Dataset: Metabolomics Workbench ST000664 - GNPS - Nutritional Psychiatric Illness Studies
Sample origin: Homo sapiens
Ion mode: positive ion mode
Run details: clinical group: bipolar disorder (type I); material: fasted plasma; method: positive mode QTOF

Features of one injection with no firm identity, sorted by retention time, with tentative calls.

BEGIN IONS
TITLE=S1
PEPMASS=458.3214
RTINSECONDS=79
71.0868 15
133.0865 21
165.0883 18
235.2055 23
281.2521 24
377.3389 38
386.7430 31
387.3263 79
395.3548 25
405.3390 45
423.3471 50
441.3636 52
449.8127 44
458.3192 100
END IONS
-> Low-mass fragments fit 71.0868 C5H11+. Formula: undetermined. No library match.

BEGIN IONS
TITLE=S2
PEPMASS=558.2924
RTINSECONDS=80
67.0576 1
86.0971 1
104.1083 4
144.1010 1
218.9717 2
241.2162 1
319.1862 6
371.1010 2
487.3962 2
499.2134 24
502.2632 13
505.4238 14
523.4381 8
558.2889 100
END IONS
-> Low-mass fragments fit 104.1083 C5H14NO+, 86.0971 C5H12N+. Formula: undetermined. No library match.

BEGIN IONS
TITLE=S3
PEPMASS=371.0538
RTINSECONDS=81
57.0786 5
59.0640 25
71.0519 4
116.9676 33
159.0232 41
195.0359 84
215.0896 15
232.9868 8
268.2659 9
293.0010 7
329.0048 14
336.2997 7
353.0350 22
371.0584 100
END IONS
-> Likely metal adduct ion. This scan alone may not settle the call.

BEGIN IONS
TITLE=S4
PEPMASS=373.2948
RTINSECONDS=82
57.0744 3
59.0621 3
81.0723 3
95.0862 3
113.0983 4
137.1322 3
175.1414 5
235.2419 4 C17H31+
245.2301 3
253.2561 8
263.2372 6 C18H31O+
281.2490 20 C18H33O2+ loss of C3H8O3
299.2596 4 C18H35O3+ loss of C3H6O2
355.2825 100 C21H39O4+ loss of H2O
END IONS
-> Tentatively the lipid MG 18:1;O (C21H40O5, [M+H]+).

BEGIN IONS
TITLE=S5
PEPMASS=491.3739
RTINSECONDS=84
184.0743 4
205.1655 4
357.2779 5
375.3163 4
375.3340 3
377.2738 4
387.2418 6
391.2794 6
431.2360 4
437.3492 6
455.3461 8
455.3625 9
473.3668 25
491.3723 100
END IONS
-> Tentative composition C30H51O5+. This scan alone may not settle the call.

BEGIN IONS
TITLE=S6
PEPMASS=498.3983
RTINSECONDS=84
89.0623 12
133.0868 13 C6H13O3+
177.1140 7 C11H15NO+•
239.1452 4
327.2024 49 C14H31O8+
372.9754 10
417.3676 8
427.3599 8
445.3472 3
463.3566 8
463.3724 8
481.3553 6
481.3771 29 C25H53O8+ loss of NH3
498.3973 100 C25H56NO8+ precursor
END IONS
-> [M+NH4]+ of C25H52O8; a weak lead is CCCCCCCCCCCOCCOCCOCCOCCOCCOCCOCCO or something close to it. This scan alone may not settle the call.
Chance of each structure for C25H52O8 [M+NH4]+: CCCCCCCCCCCOCCOCCOCCOCCOCCOCCOCCO (0.53) | other (0.47)

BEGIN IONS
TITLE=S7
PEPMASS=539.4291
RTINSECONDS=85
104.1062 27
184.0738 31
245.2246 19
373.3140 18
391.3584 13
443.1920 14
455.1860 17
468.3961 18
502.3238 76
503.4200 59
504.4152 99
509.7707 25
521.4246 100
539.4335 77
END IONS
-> Neutral losses: H2O to 521.4246. Low-mass fragments fit 104.1062 C5H14NO+. Formula: undetermined. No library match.

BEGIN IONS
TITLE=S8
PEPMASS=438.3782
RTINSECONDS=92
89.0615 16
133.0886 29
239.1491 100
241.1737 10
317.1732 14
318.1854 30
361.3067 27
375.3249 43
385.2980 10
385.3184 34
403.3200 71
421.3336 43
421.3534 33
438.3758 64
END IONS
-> Tentative composition C23H52NO6+. This scan alone may not settle the call.

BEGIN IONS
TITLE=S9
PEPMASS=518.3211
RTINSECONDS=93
86.0974 1
146.9820 8 C2H5NaO4P+
257.2467 1
313.2734 15 C19H37O3+
459.2471 36 C21H41NaO7P+ loss of C3H9N
518.3201 100 C24H50NNaO7P+ precursor
END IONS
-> Tentatively the lipid LPC 16:0 (C24H50NO7P, [M+Na]+).

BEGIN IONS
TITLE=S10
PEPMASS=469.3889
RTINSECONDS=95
263.2389 6 C18H31O+
283.1776 6
291.2315 19
349.1659 7
349.3493 12 C24H45O+
367.3560 17 C24H47O2+
379.3320 5
387.3623 5 C27H47O+ loss of CH6O4
397.3481 15 C28H45O+ loss of H8O4
405.3725 8 C27H49O2+ loss of CH2O2 + H2O
415.3538 92
433.3659 87 C28H49O3+ loss of 2 H2O
451.3782 12 C28H51O4+ loss of H2O
469.3882 100 C28H53O5+ precursor
END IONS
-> Likely formula C28H52O5 ([M+H]+, ion C28H53O5+).

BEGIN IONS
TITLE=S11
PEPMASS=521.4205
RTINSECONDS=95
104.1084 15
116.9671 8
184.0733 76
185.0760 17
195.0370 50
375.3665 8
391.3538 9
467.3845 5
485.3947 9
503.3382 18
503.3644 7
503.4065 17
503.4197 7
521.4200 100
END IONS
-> Neutral losses: C6H10O4 to 375.3665. Low-mass fragments fit 104.1084 C5H14NO+. Formula: undetermined. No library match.

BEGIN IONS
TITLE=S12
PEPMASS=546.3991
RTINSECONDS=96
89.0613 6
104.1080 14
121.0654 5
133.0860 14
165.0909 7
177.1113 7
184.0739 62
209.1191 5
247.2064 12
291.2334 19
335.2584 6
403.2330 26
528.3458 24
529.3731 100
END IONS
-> Low-mass fragments fit 104.1080 C5H14NO+. Formula: undetermined. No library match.

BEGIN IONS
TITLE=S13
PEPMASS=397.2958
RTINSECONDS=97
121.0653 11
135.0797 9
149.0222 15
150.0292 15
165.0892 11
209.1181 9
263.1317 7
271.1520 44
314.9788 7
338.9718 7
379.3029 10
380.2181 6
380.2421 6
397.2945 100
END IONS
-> Tentative composition C23H41O5+. Another ion of the same compound would help confirm this.

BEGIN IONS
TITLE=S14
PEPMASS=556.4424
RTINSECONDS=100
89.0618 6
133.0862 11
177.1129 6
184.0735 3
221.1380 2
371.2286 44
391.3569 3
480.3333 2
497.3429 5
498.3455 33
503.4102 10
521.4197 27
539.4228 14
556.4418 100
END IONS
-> [M+NH4]+ of C28H58O9; a weak lead is Octaethylene glycol monododecyl ether, CCCCCCCCCCCCOCCOCCOCCOCCOCCOCCOCCOCCO or something close to it.

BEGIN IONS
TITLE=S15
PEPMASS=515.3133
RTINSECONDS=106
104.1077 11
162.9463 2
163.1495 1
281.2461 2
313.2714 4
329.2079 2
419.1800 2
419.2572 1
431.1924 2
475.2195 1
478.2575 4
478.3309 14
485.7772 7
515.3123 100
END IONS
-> Low-mass fragments fit 163.1495 C12H19+, 104.1077 C5H14NO+. Formula: undetermined. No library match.

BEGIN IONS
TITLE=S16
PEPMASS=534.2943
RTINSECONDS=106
86.0965 1 C5H12N+
104.1074 6 C5H14NO+
161.1333 2 C12H17+
162.9508 2
221.1519 2
295.1996 1
419.1883 1
463.3640 1
475.2227 18 C21H41KO7P+ loss of C3H9N
478.2601 8
481.3722 1
499.3739 3
517.3905 6
534.2928 100 C24H50KNO7P+ precursor
END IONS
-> Likely the lipid LPC 16:0 (C24H50NO7P, [M+K]+).

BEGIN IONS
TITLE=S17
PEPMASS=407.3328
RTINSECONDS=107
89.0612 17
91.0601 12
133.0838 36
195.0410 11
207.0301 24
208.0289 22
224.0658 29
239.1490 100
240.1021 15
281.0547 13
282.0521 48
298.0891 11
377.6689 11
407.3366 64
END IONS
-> The ion is C22H47O6+. This scan alone may not settle the call.

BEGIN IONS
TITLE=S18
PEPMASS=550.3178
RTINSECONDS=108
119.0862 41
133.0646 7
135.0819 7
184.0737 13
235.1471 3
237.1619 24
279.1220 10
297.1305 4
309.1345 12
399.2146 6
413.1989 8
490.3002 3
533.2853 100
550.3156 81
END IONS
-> Low-mass fragments fit 135.0819 C9H11O+, 119.0862 C9H11+. Formula: undetermined. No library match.

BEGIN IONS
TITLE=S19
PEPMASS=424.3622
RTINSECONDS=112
89.0612 16
133.0867 24
151.0973 3
177.1118 6
195.1226 3
239.1498 100 C10H23O6+
407.3384 54 C22H47O6+ loss of NH3
424.3646 72 C22H50NO6+ precursor
END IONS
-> [M+NH4]+ of C22H46O6; probably Laureth-5, CCCCCCCCCCCCOCCOCCOCCOCCOCCO or a near isomer.
Chance of each structure for C22H46O6 [M+NH4]+: Laureth-5, CCCCCCCCCCCCOCCOCCOCCOCCOCCO (0.78) | CCCCCCCCCCC(C)OCCOCCOCCOCCOCCO (0.04) | other (0.18)

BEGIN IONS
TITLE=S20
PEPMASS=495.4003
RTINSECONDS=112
59.0611 7
97.1038 10
217.0218 8
229.0020 6
293.2527 6
301.2869 14
393.3769 8
423.3548 11
431.3911 11 C29H51O2+ loss of CH2O2 + H2O
441.3776 24
459.3841 36 C30H51O3+ loss of 2 H2O
477.3936 100 C30H53O4+ loss of H2O
478.2238 11
495.4032 87 C30H55O5+ precursor
END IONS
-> Tentative composition C30H55O5+. This scan alone may not settle the call.

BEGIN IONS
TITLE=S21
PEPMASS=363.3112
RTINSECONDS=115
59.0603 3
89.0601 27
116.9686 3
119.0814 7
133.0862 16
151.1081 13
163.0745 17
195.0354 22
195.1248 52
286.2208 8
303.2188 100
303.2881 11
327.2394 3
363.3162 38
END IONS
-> Likely formula C20H42O5 ([M+H]+, ion C20H43O5+). Much of the strong signal is not assigned to this ion.

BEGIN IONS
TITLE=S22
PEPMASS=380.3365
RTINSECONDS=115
89.0611 19
107.0733 2
133.0863 21
151.0963 4 C6H15O4+
177.1116 7
195.1234 100 C8H19O5+
319.2008 4
320.1983 26
338.2059 4
363.3107 77 C20H43O5+ loss of NH3
380.3355 33 C20H46NO5+ precursor
END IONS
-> [M+NH4]+ of C20H42O5; probably 3,6,9,12-Tetraoxatetracosan-1-ol, CCCCCCCCCCCCOCCOCCOCCOCCO or a near isomer. Class: Organooxygen compounds.
Chance of each structure for C20H42O5 [M+NH4]+: 3,6,9,12-Tetraoxatetracosan-1-ol, CCCCCCCCCCCCOCCOCCOCCOCCO (0.78) | 2-[2-[2-[2-(3-methylundecoxy)ethoxy]ethoxy]ethoxy]ethanol, CCCCCCCCC(C)CCOCCOCCOCCOCCO (0.04) | other (0.18)

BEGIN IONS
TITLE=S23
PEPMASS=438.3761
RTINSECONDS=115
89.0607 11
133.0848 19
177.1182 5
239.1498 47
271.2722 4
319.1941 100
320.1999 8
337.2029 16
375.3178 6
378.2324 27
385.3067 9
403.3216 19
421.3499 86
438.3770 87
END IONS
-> The ion is C23H52NO6+. This scan alone may not settle the call.

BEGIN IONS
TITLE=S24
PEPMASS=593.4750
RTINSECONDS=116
277.2197 12
279.2303 22
295.2440 7 C22H31+
403.3592 17 C27H47O2+
461.3521 11
533.3582 26
539.4430 11
557.4557 39 C36H61O4+ loss of 2 H2O
558.4639 53 C36H62O4+•
575.3313 12
575.4279 8
575.4677 70 C36H63O5+ loss of H2O
576.4718 8
593.4812 100 C36H65O6+ precursor
END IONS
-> Tentative composition C36H65O6+.

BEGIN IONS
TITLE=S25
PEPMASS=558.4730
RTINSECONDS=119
189.1649 6 C14H21+
207.1746 6 C14H23O+
225.1854 7 C14H25O2+
245.2258 11 C18H29+
261.2066 6 C14H29O4+
263.2365 18 C18H31O+
281.2462 100 C18H33O2+
299.2581 31 C18H35O3+
317.2680 45 C18H37O4+
417.2979 6
505.4205 25
523.4346 32 C32H59O5+ loss of H2O + NH3
541.4435 21 C32H61O6+ loss of NH3
558.4651 27
END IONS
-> Tentative composition C32H64NO6+.

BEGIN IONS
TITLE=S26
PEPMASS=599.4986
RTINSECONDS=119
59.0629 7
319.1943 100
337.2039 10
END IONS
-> Tentative composition C34H67N2O6+. Another ion of the same compound would help confirm this.

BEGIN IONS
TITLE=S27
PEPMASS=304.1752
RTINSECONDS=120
69.0356 9
113.0600 100 C6H9O2+
175.0142 2
199.1683 8 C12H23O2+
286.2538 7
287.1509 23 C14H23O6+ loss of NH3
304.1774 27 C14H26NO6+ precursor
END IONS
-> Likely C=C(C)C(=O)OCCOCCOCCOC(=O)C(=C)C (C14H22O6, [M+NH4]+).
Chance of each structure for C14H22O6 [M+NH4]+: C=C(C)C(=O)OCCOCCOCCOC(=O)C(=C)C (0.79) | other (0.21)

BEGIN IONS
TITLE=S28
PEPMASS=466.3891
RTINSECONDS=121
236.1524 7
238.1655 4
272.2594 5 C16H34NO2+
279.2312 17 C18H31O2+
291.2296 6
319.2566 5
385.3386 5
389.3380 24
395.3281 8
403.3578 100 C27H47O2+ loss of CH5NO2
413.3397 78 C28H45O2+ loss of 2 H2O + NH3
431.3532 89 C28H47O3+ loss of H2O + NH3
449.3616 83 C28H49O4+ loss of NH3
466.3833 35
END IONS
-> Tentatively the lipid FA 28:4;O2 (C28H48O4, [M+NH4]+).

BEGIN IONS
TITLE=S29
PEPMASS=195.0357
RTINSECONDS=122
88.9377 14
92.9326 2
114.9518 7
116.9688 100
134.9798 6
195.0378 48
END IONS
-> Likely inorganic or metal-containing ion.
